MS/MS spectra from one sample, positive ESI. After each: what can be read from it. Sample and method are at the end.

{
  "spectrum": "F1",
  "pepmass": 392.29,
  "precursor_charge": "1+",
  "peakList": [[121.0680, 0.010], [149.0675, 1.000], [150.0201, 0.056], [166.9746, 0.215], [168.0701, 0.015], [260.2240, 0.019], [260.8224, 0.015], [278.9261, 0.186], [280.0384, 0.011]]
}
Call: Likely siloxane background ion. This scan alone may not settle the call. (p = 0.93). Elutes at 129 s.

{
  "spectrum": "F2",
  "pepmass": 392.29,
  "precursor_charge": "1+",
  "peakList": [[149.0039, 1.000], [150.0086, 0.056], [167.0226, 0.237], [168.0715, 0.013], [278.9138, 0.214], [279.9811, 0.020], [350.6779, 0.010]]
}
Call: Likely siloxane background ion. This scan alone may not settle the call. (p = 0.93). Elutes at 130 s.

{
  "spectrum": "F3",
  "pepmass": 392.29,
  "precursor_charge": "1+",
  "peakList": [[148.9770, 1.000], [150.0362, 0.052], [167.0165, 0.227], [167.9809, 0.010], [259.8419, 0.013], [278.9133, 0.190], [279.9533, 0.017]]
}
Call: Likely siloxane background ion. This scan alone may not settle the call. (p = 0.93). Elutes at 131 s.

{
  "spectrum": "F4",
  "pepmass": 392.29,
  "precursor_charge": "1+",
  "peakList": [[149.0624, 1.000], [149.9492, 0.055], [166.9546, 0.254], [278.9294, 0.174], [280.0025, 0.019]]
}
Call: Likely siloxane background ion. This scan alone may not settle the call. (p = 0.93). Elutes at 132 s.

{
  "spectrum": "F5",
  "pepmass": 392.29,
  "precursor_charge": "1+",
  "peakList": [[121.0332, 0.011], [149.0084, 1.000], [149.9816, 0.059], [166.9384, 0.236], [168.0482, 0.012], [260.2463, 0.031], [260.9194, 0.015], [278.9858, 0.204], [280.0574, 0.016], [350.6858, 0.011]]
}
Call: Likely siloxane background ion. This scan alone may not settle the call. (p = 0.93). Elutes at 134 s.

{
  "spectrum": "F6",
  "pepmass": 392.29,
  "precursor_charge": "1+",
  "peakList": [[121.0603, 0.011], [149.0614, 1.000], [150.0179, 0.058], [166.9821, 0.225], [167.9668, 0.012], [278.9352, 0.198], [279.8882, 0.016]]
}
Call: Likely siloxane background ion. This scan alone may not settle the call. (p = 0.93). Elutes at 135 s.

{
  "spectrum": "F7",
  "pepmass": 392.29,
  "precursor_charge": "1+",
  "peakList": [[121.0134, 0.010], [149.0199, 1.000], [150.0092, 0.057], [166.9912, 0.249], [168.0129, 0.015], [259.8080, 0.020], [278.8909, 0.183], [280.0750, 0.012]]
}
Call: Likely siloxane background ion. This scan alone may not settle the call. (p = 0.93). Elutes at 136 s.

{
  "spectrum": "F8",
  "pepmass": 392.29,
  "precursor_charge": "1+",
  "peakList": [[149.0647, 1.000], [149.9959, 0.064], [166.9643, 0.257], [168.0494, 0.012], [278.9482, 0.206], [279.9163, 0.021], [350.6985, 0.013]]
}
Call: Likely siloxane background ion. This scan alone may not settle the call. (p = 0.93). Elutes at 137 s.

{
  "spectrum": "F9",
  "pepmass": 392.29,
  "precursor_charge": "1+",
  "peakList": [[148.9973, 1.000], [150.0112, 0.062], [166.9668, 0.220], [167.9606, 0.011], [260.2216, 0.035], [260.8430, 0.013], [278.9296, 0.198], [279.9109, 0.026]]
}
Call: Likely siloxane background ion. This scan alone may not settle the call. (p = 0.93). Elutes at 139 s.

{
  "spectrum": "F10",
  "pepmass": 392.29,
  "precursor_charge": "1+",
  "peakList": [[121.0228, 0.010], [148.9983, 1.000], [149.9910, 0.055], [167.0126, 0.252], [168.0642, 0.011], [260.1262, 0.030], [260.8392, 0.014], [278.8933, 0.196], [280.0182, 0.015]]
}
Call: Likely siloxane background ion. This scan alone may not settle the call. (p = 0.93). Elutes at 140 s.

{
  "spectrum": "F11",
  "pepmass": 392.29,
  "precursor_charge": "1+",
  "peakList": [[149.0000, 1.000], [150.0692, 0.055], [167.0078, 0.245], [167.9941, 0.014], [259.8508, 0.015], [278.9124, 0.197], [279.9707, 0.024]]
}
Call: Likely siloxane background ion. This scan alone may not settle the call. (p = 0.93). Elutes at 141 s.

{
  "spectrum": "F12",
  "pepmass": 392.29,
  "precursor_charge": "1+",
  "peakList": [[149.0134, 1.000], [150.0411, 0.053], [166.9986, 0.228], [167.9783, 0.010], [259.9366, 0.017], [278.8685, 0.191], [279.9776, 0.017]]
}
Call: Likely siloxane background ion. This scan alone may not settle the call. (p = 0.93). Elutes at 142 s.

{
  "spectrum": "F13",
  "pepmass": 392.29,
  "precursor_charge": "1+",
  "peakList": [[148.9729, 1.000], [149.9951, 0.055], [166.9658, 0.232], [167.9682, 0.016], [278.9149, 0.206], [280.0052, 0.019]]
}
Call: Likely siloxane background ion. This scan alone may not settle the call. (p = 0.93). Elutes at 144 s.

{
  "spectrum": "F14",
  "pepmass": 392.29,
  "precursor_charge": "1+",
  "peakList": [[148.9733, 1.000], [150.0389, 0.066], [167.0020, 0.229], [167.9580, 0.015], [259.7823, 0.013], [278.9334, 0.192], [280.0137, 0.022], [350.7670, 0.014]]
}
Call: Likely siloxane background ion. This scan alone may not settle the call. (p = 0.93). Elutes at 145 s.

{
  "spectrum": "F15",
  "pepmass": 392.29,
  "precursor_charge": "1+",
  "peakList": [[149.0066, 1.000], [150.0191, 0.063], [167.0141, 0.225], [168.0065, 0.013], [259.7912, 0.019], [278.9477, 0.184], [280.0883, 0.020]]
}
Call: Likely siloxane background ion. This scan alone may not settle the call. (p = 0.93). Elutes at 146 s.

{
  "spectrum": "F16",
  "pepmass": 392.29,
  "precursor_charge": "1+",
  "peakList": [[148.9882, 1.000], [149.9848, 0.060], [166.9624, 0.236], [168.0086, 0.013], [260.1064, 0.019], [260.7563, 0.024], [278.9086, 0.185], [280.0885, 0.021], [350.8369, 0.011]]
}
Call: Likely siloxane background ion. This scan alone may not settle the call. (p = 0.93). Elutes at 148 s.

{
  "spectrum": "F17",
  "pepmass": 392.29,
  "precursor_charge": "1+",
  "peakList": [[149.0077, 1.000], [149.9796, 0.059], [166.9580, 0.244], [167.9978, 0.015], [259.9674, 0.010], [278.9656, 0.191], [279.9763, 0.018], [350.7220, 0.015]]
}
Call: Likely siloxane background ion. This scan alone may not settle the call. (p = 0.93). Elutes at 149 s.

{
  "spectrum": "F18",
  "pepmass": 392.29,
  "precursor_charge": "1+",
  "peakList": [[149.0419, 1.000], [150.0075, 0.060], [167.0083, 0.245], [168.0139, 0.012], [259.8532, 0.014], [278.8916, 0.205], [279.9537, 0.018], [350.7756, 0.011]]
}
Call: Likely siloxane background ion. This scan alone may not settle the call. (p = 0.93). Elutes at 150 s.

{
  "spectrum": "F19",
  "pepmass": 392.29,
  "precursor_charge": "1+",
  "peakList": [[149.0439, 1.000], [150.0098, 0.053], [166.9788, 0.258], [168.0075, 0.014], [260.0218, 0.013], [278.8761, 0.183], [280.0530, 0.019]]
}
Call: Likely siloxane background ion. (p = 0.95). Elutes at 151 s.

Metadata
Organism or sample type: Thalassiosira pseudonana
Instrument: Thermo Scientific LTQ FT Ultra
Method: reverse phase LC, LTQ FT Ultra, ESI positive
Extract: 90:10 water:acetonitrile
Project: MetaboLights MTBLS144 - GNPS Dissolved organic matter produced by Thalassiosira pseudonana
